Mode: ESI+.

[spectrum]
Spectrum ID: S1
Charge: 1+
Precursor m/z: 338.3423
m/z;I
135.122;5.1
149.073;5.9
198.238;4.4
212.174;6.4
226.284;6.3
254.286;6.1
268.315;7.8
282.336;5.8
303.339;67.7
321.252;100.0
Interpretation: Tentative composition C22H44NO+. A better scan would help confirm this. Much of the strong signal is not assigned to this ion. tR 2462 s. CE 35.

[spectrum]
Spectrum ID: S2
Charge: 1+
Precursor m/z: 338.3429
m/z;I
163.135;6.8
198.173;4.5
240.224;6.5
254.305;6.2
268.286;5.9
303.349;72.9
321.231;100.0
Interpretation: Tentative composition C22H44NO+. A better scan would help confirm this. Much of the strong signal is not assigned to this ion. tR 2464 s. CE 35.

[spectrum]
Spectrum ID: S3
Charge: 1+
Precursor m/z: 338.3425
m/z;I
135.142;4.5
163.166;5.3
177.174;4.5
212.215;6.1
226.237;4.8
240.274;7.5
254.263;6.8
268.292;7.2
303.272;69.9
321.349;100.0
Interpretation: Composition C22H44NO+; not identified further. A better scan would help confirm this. Much of the strong signal is not assigned to this ion. tR 2466 s. CE 35.

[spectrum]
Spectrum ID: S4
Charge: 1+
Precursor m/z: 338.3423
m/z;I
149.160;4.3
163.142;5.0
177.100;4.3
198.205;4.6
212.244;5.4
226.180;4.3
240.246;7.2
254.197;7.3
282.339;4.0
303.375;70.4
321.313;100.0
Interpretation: Composition C22H44NO+; not identified further. A better scan would help confirm this. (p = 0.98). tR 2468 s. CE 35.
Peak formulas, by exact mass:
- 321.313 C22H41O+

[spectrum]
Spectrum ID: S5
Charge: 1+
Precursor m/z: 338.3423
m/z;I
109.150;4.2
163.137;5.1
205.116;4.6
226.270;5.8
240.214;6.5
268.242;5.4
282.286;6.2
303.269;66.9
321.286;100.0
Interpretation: Composition C22H44NO+; not identified further. A better scan would help confirm this. Much of the strong signal is not assigned to this ion. tR 2469 s. CE 35.

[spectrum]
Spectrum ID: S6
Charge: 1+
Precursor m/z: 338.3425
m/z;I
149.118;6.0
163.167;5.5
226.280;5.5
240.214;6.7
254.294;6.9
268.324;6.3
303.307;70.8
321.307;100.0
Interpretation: Composition C22H44NO+; not identified further. A better scan would help confirm this. Much of the strong signal is not assigned to this ion. tR 2471 s. CE 35.

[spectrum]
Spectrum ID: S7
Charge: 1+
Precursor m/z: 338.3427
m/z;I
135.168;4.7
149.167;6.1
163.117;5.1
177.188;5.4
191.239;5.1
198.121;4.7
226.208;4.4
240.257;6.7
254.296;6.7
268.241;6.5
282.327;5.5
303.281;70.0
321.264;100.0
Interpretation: Composition C22H44NO+; not identified further. A better scan would help confirm this. Much of the strong signal is not assigned to this ion. tR 2473 s. CE 35.

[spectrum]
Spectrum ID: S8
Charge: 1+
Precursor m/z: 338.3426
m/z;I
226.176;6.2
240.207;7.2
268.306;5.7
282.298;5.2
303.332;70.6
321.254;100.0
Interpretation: Composition C22H44NO+; not identified further. A better scan would help confirm this. Much of the strong signal is not assigned to this ion. tR 2475 s. CE 35.

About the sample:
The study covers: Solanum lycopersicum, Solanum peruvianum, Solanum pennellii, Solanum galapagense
Mass spectrometer: LTQ-FT (Thermo Fisher Scientific)
Sample: organism: Solanum galapagense; tissue: fruit; cultivar: LA1408
Dataset: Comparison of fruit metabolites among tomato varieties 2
